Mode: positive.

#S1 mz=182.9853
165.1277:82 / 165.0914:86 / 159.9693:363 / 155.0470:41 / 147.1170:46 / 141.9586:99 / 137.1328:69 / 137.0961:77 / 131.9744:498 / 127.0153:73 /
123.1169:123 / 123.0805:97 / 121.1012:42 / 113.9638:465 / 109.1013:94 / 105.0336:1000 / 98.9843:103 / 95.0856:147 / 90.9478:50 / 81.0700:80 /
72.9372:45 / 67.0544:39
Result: Reads as iron adduct ion (FeC5H7N2O2+). Confidence 0.71. tR 34.8 min.

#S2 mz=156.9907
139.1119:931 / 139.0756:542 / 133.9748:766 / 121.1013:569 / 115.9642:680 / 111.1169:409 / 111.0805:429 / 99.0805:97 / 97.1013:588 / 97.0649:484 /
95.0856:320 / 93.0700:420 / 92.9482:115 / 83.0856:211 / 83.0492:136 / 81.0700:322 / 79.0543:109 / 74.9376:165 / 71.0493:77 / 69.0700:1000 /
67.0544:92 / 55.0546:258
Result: No formula scored well. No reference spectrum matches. tR 34.8 min.

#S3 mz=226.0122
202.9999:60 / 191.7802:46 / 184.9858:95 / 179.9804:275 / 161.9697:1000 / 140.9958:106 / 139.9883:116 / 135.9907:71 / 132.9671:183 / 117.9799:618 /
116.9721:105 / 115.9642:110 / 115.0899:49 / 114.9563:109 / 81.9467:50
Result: Likely inorganic or metal-containing ion. Confidence 0.80. tR 34.8 min.

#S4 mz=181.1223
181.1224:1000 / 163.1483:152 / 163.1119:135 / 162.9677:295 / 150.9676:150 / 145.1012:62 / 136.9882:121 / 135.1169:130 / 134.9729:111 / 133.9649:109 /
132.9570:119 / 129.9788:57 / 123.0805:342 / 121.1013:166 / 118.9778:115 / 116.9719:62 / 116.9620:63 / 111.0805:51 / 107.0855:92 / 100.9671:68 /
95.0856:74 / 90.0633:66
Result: Likely formula C11H16O2 ([M+H]+, ion C11H17O2+). tR 34.8 min.

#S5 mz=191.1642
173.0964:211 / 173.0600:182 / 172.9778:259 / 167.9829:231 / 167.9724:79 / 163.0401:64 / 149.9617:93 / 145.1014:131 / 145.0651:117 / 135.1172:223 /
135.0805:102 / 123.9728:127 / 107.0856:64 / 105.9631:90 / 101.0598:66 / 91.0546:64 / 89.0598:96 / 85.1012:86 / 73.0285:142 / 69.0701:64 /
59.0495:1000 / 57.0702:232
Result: Likely formula C10H22O3 ([M+H]+, ion C10H23O3+). tR 34.8 min.

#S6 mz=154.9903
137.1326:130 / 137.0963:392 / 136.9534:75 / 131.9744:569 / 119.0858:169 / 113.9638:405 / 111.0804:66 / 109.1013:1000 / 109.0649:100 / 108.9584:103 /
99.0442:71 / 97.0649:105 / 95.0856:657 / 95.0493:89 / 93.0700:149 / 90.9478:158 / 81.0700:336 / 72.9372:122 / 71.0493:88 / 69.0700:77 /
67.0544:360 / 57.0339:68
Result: Reads as iron adduct ion (FeC4H7N2O+). This scan alone may not settle the call. Confidence 0.93. tR 34.8 min.

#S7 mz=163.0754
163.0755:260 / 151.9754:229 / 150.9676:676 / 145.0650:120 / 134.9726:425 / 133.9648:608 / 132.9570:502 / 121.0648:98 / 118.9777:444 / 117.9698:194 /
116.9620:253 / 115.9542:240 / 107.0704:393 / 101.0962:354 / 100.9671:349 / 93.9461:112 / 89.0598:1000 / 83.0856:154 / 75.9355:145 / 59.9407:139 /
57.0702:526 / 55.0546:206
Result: Likely formula C10H10O2 ([M+H]+, ion C10H11O2+). Much of the strong signal is not assigned to this ion. tR 34.8 min.

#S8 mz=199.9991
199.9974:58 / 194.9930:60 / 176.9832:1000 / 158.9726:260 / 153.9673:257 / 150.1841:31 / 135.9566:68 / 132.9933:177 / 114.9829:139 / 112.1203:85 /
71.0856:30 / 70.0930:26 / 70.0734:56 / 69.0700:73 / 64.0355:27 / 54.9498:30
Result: Likely inorganic or metal-containing ion. Confidence 0.80. tR 34.8 min.

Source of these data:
Listed for the study as a whole: Synechococcus, environmental samples
Acquired on: Q Exactive HF
Study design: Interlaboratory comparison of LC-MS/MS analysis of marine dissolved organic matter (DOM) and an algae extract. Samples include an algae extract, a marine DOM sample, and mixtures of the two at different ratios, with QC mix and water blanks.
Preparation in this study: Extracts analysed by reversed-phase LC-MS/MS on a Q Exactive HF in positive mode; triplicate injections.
Method: positive mode LC-MS/MS, Q Exactive HF
Dataset: DOM Interlab-LCMS 2021 - Lab24
